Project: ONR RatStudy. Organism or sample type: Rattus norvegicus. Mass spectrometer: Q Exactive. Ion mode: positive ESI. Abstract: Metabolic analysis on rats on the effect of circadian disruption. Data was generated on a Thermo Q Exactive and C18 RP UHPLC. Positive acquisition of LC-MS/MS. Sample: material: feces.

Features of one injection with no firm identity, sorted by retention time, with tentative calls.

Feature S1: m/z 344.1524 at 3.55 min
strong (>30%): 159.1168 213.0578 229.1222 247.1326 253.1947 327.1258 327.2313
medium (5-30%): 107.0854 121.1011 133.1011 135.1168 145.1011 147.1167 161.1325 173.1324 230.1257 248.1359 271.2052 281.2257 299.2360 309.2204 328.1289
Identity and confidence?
Likely formula C16H22O5S ([M+NH4]+, ion C16H26NO5S+). Estimated probability 0.96.
Peak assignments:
  107.0854: C8H11+
  121.1011: C9H13+
  133.1011: C10H13+
  135.1168: C10H15+
  145.1011: C11H13+ loss of C5H13NO5S
  147.1167: C11H15+ loss of C5H11NO5S
  159.1168: C12H15+ loss of C4H11NO5S
  161.1325: C12H17+ loss of C4H9NO5S
  173.1324: C13H17+ loss of C3H9NO5S
  213.0578: C10H13O3S+ loss of C6H13NO2
  229.1222: C15H17O2+ loss of CH9NO3S
  247.1326: C15H19O3+ loss of CH7NO2S
  327.1258: C16H23O5S+ loss of NH3

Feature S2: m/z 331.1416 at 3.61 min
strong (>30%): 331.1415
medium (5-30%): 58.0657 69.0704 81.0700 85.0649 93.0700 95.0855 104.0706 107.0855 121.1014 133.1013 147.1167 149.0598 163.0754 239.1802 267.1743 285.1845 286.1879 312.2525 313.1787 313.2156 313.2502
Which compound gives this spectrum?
Ion formula probably C19H20N2NaO2+. This ion alone may not settle the call. Estimated probability 0.70.
Peak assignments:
  58.0657: C3H8N+
  69.0704: C5H9+
  81.0700: C6H9+
  85.0649: C5H9O+
  93.0700: C7H9+
  95.0855: C7H11+
  104.0706: C4H10NO2+
  107.0855: C8H11+
  121.1014: C9H13+
  133.1013: C10H13+ loss of C9H7N2NaO2
  147.1167: C11H15+ loss of C8H5N2NaO2
  149.0598: C9H9O2+ loss of C10H11N2Na
  163.0754: C10H11O2+ loss of C9H9N2Na
  331.1415: C19H20N2NaO2+ precursor

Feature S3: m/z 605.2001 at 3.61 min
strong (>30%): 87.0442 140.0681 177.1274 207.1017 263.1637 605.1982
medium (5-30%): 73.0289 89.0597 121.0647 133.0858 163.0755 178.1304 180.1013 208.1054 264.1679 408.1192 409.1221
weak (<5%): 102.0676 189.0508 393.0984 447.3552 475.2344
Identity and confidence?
Likely formula C31H34O11 ([M+Na]+, ion C31H34NaO11+). A better scan would help confirm this. Estimated probability 0.91.
Structure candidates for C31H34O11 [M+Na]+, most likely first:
  buddlenol A, COc1cc(C(O)C(CO)Oc2c(OC)cc(C3Oc4c(OC)cc(C=CC=O)cc4C3CO)cc2OC)ccc1O: 11%
  something else: 89%
Peak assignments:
  73.0289: C3H5O2+
  87.0442: C4H7O2+
  89.0597: C4H9O2+
  121.0647: C8H9O+
  133.0858: C6H13O3+
  163.0755: C10H11O2+
  177.1274: C12H17O+
  207.1017: C12H15O3+
  263.1637: C16H23O3+
  605.1982: C31H34NaO11+ precursor

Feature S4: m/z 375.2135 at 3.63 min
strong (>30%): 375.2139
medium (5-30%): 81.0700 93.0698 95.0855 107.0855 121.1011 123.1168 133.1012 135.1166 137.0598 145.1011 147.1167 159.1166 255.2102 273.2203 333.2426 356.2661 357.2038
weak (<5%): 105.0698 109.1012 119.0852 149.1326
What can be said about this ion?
Likely formula C20H32O5 ([M+Na]+, ion C20H32NaO5+). Estimated probability 0.74.
Peak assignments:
  81.0700: C6H9+
  93.0698: C7H9+
  95.0855: C7H11+
  105.0698: C8H9+
  107.0855: C8H11+
  109.1012: C8H13+
  119.0852: C9H11+
  121.1011: C9H13+
  123.1168: C9H15+
  133.1012: C10H13+
  135.1166: C10H15+
  137.0598: C8H9O2+
  145.1011: C11H13+
  147.1167: C11H15+
  149.1326: C11H17+
  159.1166: C12H15+
  255.2102: C19H27+ loss of CH5NaO5
  357.2038: C20H30NaO4+ loss of H2O
  375.2139: C20H32NaO5+ precursor

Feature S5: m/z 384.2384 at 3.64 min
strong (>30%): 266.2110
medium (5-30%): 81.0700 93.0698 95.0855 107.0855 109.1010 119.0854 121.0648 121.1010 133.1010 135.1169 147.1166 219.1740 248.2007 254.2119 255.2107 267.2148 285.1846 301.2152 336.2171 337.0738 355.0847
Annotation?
Ion formula probably C20H34NO6+. Estimated probability 0.76.
Peak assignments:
  81.0700: C6H9+
  93.0698: C7H9+
  95.0855: C7H11+
  107.0855: C8H11+
  109.1010: C8H13+
  119.0854: C9H11+
  121.0648: C8H9O+
  121.1010: C9H13+
  133.1010: C10H13+
  135.1169: C10H15+
  147.1166: C11H15+
  219.1740: C15H23O+ loss of C5H11NO5
  248.2007: C16H26NO+ loss of C4H8O5
  254.2119: C15H28NO2+ loss of C5H6O4
  255.2107: C19H27+ loss of CH7NO6
  266.2110: C16H28NO2+ loss of C4H6O4
  285.1846: C19H25O2+ loss of CH9NO4
  336.2171: C19H30NO4+ loss of CH4O2

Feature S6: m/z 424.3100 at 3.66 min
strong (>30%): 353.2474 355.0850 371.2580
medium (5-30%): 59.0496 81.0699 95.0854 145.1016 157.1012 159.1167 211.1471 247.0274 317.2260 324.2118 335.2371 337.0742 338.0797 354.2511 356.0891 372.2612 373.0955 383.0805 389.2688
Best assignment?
By mass alone: 159.1167 C12H15+, 157.1012 C12H13+, 145.1016 C11H13+, 95.0854 C7H11+, 81.0699 C6H9+, 59.0496 C3H7O+. No formula scored well. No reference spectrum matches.

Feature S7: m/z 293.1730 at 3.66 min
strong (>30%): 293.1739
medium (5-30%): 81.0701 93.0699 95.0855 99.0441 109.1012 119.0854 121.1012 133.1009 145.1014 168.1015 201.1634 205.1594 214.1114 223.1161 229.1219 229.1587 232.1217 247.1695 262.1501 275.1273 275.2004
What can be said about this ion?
Ion formula probably C17H25O4+. Estimated probability 0.80.
Peak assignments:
  81.0701: C6H9+
  93.0699: C7H9+
  95.0855: C7H11+ loss of C10H14O4
  99.0441: C5H7O2+ loss of C12H18O2
  109.1012: C8H13+ loss of C9H12O4
  119.0854: C9H11+ loss of C8H14O4
  121.1012: C9H13+ loss of C8H12O4
  133.1009: C10H13+ loss of C7H12O4
  145.1014: C11H13+ loss of C6H12O4
  201.1634: C15H21+ loss of C2H4O4
  205.1594: C14H21O+ loss of C3H4O3
  229.1219: C15H17O2+ loss of C2H8O2
  229.1587: C16H21O+ loss of CH2O2 + H2O
  247.1695: C16H23O2+ loss of CH2O2
  293.1739: C17H25O4+ precursor

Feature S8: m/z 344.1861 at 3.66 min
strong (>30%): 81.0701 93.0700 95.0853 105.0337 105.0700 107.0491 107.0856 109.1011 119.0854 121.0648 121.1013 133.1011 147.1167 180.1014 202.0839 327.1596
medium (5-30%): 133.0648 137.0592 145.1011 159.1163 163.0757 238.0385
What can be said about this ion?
Ion formula probably C20H26NO4+. Estimated probability 0.57.
Peak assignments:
  81.0701: C6H9+
  93.0700: C7H9+
  95.0853: C7H11+
  105.0337: C7H5O+
  105.0700: C8H9+
  107.0491: C7H7O+
  107.0856: C8H11+
  109.1011: C8H13+
  119.0854: C9H11+
  121.0648: C8H9O+
  121.1013: C9H13+
  133.0648: C9H9O+
  133.1011: C10H13+
  137.0592: C8H9O2+
  145.1011: C11H13+ loss of C9H13NO4
  147.1167: C11H15+ loss of C9H11NO4
  159.1163: C12H15+ loss of C8H11NO4
  163.0757: C10H11O2+ loss of C10H15NO2
  180.1014: C10H14NO2+ loss of C10H12O2
  327.1596: C20H23O4+ loss of NH3

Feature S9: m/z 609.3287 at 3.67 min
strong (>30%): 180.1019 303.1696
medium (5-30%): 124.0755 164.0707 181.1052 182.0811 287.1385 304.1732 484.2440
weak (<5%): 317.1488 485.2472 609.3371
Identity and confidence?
Likely formula C33H44N4O7 ([M+H]+, ion C33H45N4O7+). Likely class: Tetrapyrroles and derivatives. Estimated probability 0.87.
Structure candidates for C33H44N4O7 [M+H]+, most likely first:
  CCC1=C(C)C(Cc2[nH]c(Cc3[nH]c(CC4NC(=O)C(C)=C4CCO)c(C)c3CCC(=O)O)c(CCC(=O)O)c2C)NC1=O: 30%
  CC=C1C(=O)NC(Cc2[nH]c(Cc3[nH]c(=CC4NC(=O)C(C)C4CC)c(=CO)c3CCC(=O)O)c(CCC(=O)O)c2C)C1C: 4%
  CCC1C(=O)NC(Cc2[nH]c(Cc3[nH]c(C=C4NC(=O)C(C)C4CC)c(C)c3CCC(=O)O)c(CCC(=O)O)c2C)C1=CO: 4%
  something else: 62%
Peak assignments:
  124.0755: C7H10NO+
  164.0707: C9H10NO2+
  180.1019: C10H14NO2+
  182.0811: C9H12NO3+
  287.1385: C16H19N2O3+
  303.1696: C17H23N2O3+
  484.2440: C26H34N3O6+ loss of C7H11NO

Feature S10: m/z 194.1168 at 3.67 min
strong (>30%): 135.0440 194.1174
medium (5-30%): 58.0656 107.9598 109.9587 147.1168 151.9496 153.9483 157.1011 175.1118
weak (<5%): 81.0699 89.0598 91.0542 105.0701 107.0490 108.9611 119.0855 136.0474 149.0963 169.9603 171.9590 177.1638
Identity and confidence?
Likely formula C11H15NO2 ([M+H]+, ion C11H16NO2+).

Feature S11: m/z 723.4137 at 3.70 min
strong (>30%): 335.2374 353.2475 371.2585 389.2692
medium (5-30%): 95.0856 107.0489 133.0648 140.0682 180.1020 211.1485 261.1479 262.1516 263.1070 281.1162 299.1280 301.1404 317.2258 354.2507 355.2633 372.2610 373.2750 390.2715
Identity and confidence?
By mass alone: 95.0856 C7H11+. No formula scored well. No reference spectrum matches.

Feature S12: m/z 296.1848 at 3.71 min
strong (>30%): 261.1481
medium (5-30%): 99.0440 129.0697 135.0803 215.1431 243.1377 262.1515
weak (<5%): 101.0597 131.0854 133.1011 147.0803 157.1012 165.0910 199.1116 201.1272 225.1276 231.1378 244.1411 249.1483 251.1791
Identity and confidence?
Ion formula probably C16H26NO4+. Estimated probability 0.52.
Peak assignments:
  99.0440: C5H7O2+ loss of C11H19NO2
  129.0697: C10H9+ loss of C6H17NO4
  135.0803: C9H11O+ loss of C7H15NO3
  147.0803: C10H11O+ loss of C6H15NO3
  215.1431: C15H19O+ loss of CH7NO3
  243.1377: C16H19O2+ loss of 2 H2O + NH3
  261.1481: C16H21O3+ loss of H2O + NH3

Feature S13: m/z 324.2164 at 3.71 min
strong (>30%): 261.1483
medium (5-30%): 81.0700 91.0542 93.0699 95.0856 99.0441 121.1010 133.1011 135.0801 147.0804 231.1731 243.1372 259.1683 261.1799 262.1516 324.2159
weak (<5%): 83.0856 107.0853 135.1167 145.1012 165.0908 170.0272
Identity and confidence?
Likely formula C18H26O4 ([M+NH4]+, ion C18H30NO4+). Estimated probability 0.77.
Peak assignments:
  81.0700: C6H9+
  83.0856: C6H11+
  91.0542: C7H7+
  93.0699: C7H9+
  95.0856: C7H11+
  99.0441: C5H7O2+
  107.0853: C8H11+
  121.1010: C9H13+
  133.1011: C10H13+ loss of C8H17NO4
  135.0801: C9H11O+ loss of C9H19NO3
  135.1167: C10H15+ loss of C8H15NO4
  145.1012: C11H13+ loss of C7H17NO4
  147.0804: C10H11O+ loss of C8H19NO3
  165.0908: C10H13O2+ loss of C8H17NO2
  231.1731: C16H23O+ loss of C2H7NO3
  243.1372: C16H19O2+ loss of C2H11NO2
  259.1683: C17H23O2+ loss of CH7NO2
  261.1483: C16H21O3+ loss of C2H9NO
  324.2159: C18H30NO4+ precursor

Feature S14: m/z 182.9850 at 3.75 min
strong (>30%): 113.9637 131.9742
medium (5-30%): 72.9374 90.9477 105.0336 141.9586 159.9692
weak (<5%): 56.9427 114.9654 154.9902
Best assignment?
Likely inorganic or metal-containing ion. Estimated probability 0.80.

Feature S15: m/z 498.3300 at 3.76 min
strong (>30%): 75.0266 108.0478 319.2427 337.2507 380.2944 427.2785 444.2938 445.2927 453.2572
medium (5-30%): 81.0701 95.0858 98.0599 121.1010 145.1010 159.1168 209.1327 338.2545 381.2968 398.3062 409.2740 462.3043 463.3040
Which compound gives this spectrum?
By mass alone: 159.1168 C12H15+, 145.1010 C11H13+, 121.1010 C9H13+, 95.0858 C7H11+, 81.0701 C6H9+. No formula scored well. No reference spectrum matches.

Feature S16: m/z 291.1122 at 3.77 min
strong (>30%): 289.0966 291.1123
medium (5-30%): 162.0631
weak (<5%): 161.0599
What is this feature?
Candidate ion formulas, none certain: C18H15N2O2+, score 0.86. The first would be C18H14N2O2 as [M+H]+. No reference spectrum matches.

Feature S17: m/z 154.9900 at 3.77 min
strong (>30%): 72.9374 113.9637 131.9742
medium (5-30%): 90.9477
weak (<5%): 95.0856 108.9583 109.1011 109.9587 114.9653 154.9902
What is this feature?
Likely inorganic or metal-containing ion. Estimated probability 0.80.

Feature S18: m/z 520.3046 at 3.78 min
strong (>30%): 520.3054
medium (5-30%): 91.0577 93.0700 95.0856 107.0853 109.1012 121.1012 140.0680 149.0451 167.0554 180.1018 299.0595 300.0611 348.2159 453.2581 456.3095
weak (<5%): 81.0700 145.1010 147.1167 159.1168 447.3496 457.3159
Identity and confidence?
By mass alone: 159.1168 C12H15+, 147.1167 C11H15+, 145.1010 C11H13+, 121.1012 C9H13+, 109.1012 C8H13+, 107.0853 C8H11+, 95.0856 C7H11+, 93.0700 C7H9+, 81.0700 C6H9+. No formula scored well. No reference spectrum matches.

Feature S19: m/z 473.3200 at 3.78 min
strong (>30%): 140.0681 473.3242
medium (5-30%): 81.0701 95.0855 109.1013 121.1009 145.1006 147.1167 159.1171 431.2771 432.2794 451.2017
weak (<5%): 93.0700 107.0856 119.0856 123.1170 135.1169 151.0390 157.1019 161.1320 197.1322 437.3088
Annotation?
By mass alone: 161.1320 C12H17+, 159.1171 C12H15+, 157.1019 C12H13+, 147.1167 C11H15+, 145.1006 C11H13+, 135.1169 C10H15+, 123.1170 C9H15+, 121.1009 C9H13+, 119.0856 C9H11+, 109.1013 C8H13+, 107.0856 C8H11+, 95.0855 C7H11+, 93.0700 C7H9+, 81.0701 C6H9+. No formula scored well. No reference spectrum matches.

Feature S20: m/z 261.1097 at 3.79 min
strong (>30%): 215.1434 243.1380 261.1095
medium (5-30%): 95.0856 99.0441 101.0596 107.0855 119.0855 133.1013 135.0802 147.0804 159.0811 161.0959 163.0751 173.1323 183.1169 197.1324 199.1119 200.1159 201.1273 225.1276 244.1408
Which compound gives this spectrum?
Ion formula probably C13H18NaO4+. A better scan would help confirm this.

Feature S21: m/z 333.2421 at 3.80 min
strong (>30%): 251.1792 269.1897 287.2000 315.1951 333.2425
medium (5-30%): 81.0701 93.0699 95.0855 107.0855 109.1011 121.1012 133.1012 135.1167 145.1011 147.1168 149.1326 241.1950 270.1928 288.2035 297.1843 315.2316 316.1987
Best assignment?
Likely formula C21H32O3 ([M+H]+, ion C21H33O3+). Likely class: Steroids and steroid derivatives. Estimated probability 0.71.
Structure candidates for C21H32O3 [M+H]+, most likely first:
  Alfaxalone, CC(=O)C1CCC2C3CCC4CC(O)CCC4(C)C3C(=O)CC12C: 14%
  5beta-dihydrodeoxycorticosterone, CC12CCC(=O)CC1CCC1C2CCC2(C)C(C(=O)CO)CCC12: 10%
  CC(O)C1CCC2C3C(=O)C=C4CC(O)CCC4(C)C3CCC12C: 7%
  oxymetholone, CC12CC(=CO)C(=O)CC1CCC1C2CCC2(C)C1CCC2(C)O: 5%
  something else: 64%
Peak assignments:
  81.0701: C6H9+
  93.0699: C7H9+
  95.0855: C7H11+
  107.0855: C8H11+
  109.1011: C8H13+
  121.1012: C9H13+
  133.1012: C10H13+
  135.1167: C10H15+ loss of C11H18O3
  145.1011: C11H13+ loss of C10H20O3
  147.1168: C11H15+ loss of C10H18O3
  149.1326: C11H17+ loss of C10H16O3
  241.1950: C18H25+ loss of C3H8O3
  251.1792: C19H23+ loss of C2H10O3
  269.1897: C19H25O+ loss of C2H8O2
  287.2000: C19H27O2+ loss of C2H6O
  315.2316: C21H31O2+ loss of H2O
  333.2425: C21H33O3+ precursor

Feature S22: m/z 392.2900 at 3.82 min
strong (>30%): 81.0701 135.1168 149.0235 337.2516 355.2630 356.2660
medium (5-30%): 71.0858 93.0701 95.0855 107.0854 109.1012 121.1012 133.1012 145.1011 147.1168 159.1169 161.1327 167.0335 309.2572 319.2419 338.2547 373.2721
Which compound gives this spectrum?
By mass alone: 161.1327 C12H17+, 159.1169 C12H15+, 147.1168 C11H15+, 145.1011 C11H13+, 135.1168 C10H15+, 133.1012 C10H13+, 121.1012 C9H13+, 109.1012 C8H13+, 107.0854 C8H11+, 95.0855 C7H11+, 93.0701 C7H9+, 81.0701 C6H9+, 71.0858 C5H11+. No formula scored well. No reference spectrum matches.
